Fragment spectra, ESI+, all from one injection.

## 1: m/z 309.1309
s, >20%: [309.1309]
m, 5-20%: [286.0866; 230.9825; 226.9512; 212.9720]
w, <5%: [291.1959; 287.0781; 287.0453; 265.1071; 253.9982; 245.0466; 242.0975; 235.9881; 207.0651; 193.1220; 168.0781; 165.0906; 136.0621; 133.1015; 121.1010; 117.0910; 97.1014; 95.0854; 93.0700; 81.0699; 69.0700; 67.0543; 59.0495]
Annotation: The ion is C14H22NaO6+. Another ion of the same compound would help confirm this. RT 3.7 min.

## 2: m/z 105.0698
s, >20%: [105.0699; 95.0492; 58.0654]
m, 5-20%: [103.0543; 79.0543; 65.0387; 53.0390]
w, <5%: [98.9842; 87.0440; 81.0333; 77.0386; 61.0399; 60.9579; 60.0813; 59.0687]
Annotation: The ion is C8H9+. RT 3.8 min.

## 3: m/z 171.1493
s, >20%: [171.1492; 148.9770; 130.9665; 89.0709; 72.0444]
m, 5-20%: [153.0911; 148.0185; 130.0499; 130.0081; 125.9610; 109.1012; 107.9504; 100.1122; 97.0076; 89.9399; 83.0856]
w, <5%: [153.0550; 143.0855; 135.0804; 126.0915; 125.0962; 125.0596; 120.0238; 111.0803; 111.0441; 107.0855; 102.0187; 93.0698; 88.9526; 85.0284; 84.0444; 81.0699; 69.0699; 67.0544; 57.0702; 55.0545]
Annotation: Tentative composition C9H19N2O+. RT 3.8 min.

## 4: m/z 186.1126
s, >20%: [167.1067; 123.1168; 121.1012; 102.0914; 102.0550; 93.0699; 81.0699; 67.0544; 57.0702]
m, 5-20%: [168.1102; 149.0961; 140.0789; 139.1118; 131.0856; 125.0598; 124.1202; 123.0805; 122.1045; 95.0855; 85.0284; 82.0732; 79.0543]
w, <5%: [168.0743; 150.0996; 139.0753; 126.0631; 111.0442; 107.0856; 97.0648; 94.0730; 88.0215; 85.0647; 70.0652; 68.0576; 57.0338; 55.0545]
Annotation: Likely formula C9H15NO3 ([M+H]+, ion C9H16NO3+). A better scan would help confirm this. RT 3.8 min.
Annotated peaks: 57.0702: C4H9+ | 67.0544: C5H7+ | 79.0543: C6H7+ | 81.0699: C6H9+ | 85.0284: C4H5O2+ | 85.0647: C5H9O+ | 93.0699: C7H9+ | 95.0855: C7H11+ | 97.0648: C6H9O+ | 102.0550: C4H8NO2+ | 102.0914: C5H12NO+ | 111.0442: C6H7O2+ | 123.0805: C8H11O+ | 125.0598: C7H9O2+
Chance of each structure for C9H15NO3 [M+H]+: CC(=O)CC(=O)NC(=O)CC(C)C (in silico) 6% | 2-methyl-N-(3-oxobutanoyl)butanamide, CCC(C)C(=O)NC(=O)CC(C)=O 5% | N-(3-oxobutanoyl)pentanamide, CCCCC(=O)NC(=O)CC(C)=O 4% | not listed 85%

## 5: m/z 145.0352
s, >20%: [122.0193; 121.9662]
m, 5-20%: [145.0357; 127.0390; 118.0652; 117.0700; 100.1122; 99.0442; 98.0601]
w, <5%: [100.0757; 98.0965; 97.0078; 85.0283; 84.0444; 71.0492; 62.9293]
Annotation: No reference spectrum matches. No formula scored well. Small ions: 99.0442 C5H7O2+. RT 3.8 min.

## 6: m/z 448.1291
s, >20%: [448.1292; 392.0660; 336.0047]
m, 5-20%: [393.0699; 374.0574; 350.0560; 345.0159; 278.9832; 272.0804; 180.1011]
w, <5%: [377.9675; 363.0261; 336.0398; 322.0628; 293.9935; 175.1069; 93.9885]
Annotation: Likely metal adduct ion. RT 3.8 min.

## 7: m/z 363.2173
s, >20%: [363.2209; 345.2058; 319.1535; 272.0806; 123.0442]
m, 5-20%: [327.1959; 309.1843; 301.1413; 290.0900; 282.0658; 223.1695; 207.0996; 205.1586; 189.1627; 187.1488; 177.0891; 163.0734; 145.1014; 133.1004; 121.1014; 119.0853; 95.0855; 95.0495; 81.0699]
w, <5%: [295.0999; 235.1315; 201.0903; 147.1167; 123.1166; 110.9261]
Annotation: Likely formula C21H30O5 ([M+H]+, ion C21H31O5+). RT 3.8 min.
Annotated peaks: 81.0699: C6H9+ | 95.0495: C6H7O+ | 95.0855: C7H11+ | 119.0853: C9H11+ | 123.0442: C7H7O2+ | 123.1166: C9H15+ | 133.1004: C10H13+ | 145.1014: C11H13+ | 147.1167: C11H15+ | 187.1488: C14H19+ | 201.0903: C13H13O2+ | 205.1586: C14H21O+ | 223.1695: C14H23O2+ | 309.1843: C21H25O2+ | 319.1535: C18H23O5+ | 327.1959: C21H27O3+ | 345.2058: C21H29O4+ | 363.2209: C21H31O5+ (precursor)

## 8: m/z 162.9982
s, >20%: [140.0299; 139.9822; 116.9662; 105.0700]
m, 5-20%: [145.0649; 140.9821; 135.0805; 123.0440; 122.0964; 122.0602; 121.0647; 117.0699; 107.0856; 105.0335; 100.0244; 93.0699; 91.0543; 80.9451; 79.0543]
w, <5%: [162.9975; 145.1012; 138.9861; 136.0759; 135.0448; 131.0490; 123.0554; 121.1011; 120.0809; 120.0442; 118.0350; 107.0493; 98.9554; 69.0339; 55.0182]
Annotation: Likely inorganic or metal-containing ion. A better scan would help confirm this. RT 3.8 min.

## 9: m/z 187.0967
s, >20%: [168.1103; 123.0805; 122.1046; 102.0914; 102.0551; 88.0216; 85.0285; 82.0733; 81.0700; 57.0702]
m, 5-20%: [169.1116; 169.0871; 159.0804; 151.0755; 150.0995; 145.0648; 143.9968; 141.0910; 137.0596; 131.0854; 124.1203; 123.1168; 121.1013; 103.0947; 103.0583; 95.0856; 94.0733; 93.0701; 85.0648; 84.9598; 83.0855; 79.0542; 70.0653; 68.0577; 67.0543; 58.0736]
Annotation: Tentative composition C9H15O4+. RT 3.9 min.

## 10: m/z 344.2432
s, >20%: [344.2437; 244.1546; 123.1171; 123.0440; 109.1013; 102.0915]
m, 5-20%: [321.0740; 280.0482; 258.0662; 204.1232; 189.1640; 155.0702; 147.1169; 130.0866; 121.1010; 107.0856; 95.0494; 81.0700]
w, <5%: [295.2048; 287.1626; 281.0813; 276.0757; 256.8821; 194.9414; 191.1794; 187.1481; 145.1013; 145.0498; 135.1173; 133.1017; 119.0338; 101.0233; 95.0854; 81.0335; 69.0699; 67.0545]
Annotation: Tentative composition C18H34NO5+. RT 3.9 min.
Annotated peaks: 67.0545: C5H7+ | 81.0700: C6H9+ | 95.0494: C6H7O+ | 101.0233: C4H5O3+ | 102.0915: C5H12NO+ | 107.0856: C8H11+ | 109.1013: C8H13+ | 123.0440: C7H7O2+ | 123.1171: C9H15+ | 130.0866: C6H12NO2+ | 135.1173: C10H15+ | 145.0498: C6H9O4+ | 145.1013: C11H13+ | 147.1169: C11H15+ | 155.0702: C8H11O3+ | 189.1640: C14H21+ | 191.1794: C14H23+ | 204.1232: C9H18NO4+ | 244.1546: C12H22NO4+ | 344.2437: C18H34NO5+ (precursor)

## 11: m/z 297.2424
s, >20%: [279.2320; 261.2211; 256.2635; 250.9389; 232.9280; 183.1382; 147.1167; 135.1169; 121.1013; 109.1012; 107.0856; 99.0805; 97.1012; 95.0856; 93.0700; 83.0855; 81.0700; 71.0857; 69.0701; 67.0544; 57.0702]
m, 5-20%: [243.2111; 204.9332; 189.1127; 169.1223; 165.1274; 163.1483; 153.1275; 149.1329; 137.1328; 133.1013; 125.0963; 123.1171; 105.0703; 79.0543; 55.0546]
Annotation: The ion is C18H33O3+. RT 3.9 min.
Annotated peaks: 55.0546: C4H7+ | 57.0702: C4H9+ | 67.0544: C5H7+ | 69.0701: C5H9+ | 71.0857: C5H11+ | 79.0543: C6H7+ | 81.0700: C6H9+ | 83.0855: C6H11+ | 93.0700: C7H9+ | 95.0856: C7H11+ | 97.1012: C7H13+ | 99.0805: C6H11O+ | 105.0703: C8H9+ | 107.0856: C8H11+ | 109.1012: C8H13+ | 123.1171: C9H15+ | 125.0963: C8H13O+ | 133.1013: C10H13+ | 135.1169: C10H15+ | 137.1328: C10H17+ | 147.1167: C11H15+ | 149.1329: C11H17+ | 153.1275: C10H17O+ | 163.1483: C12H19+ | 165.1274: C11H17O+ | 169.1223: C10H17O2+ | 183.1382: C11H19O2+ | 243.2111: C18H27+ | 261.2211: C18H29O+ | 279.2320: C18H31O2+

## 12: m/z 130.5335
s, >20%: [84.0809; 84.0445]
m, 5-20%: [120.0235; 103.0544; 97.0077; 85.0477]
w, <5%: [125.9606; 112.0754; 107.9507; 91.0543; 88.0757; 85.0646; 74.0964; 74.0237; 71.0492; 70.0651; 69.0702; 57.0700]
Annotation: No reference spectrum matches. No formula scored well. RT 3.9 min.

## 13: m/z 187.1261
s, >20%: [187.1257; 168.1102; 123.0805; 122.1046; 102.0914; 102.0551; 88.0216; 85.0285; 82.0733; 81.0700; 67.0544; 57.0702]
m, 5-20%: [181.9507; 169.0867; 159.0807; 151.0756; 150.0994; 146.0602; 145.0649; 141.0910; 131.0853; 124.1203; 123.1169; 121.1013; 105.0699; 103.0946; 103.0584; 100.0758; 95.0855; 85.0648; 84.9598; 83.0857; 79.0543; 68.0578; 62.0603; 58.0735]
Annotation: Tentative composition C9H19N2S+. The call may need more than this one scan. Some main peaks are unassigned, so the spectrum may be mixed. RT 4.0 min.

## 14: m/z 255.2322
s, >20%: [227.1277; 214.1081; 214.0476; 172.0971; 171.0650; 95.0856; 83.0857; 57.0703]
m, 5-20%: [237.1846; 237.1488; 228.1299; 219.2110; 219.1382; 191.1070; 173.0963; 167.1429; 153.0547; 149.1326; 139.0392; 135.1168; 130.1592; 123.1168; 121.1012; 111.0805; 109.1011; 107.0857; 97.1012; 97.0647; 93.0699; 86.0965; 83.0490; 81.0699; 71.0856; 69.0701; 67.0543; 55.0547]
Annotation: The ion is C16H31O2+. RT 4.0 min.
Annotated peaks: 55.0547: C4H7+ | 57.0703: C4H9+ | 67.0543: C5H7+ | 69.0701: C5H9+ | 71.0856: C5H11+ | 81.0699: C6H9+ | 83.0490: C5H7O+ | 83.0857: C6H11+ | 93.0699: C7H9+ | 95.0856: C7H11+ | 97.0647: C6H9O+ | 97.1012: C7H13+ | 107.0857: C8H11+ | 109.1011: C8H13+ | 111.0805: C7H11O+ | 123.1168: C9H15+ | 135.1168: C10H15+ | 167.1429: C11H19O+ | 219.2110: C16H27+

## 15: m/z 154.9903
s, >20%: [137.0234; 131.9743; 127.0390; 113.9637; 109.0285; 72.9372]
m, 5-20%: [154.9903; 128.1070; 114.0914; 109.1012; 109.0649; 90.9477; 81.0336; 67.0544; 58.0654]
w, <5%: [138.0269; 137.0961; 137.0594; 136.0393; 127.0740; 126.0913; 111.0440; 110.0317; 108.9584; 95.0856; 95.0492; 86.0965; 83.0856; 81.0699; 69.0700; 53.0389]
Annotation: Likely iron adduct ion: FeC4H7N2O+. A better scan would help confirm this. RT 4.0 min.

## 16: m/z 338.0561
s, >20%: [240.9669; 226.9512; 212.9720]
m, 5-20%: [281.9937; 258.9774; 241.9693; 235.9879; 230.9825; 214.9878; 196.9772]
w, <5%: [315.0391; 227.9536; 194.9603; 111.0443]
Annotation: Likely inorganic or metal-containing ion. RT 4.0 min.

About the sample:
MS platform: Q Exactive
Run type: blank
Method: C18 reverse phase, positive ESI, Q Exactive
Project: Chemical and Genetic Fungal Diversity
Keywords: LCMS, ALTERNARIA
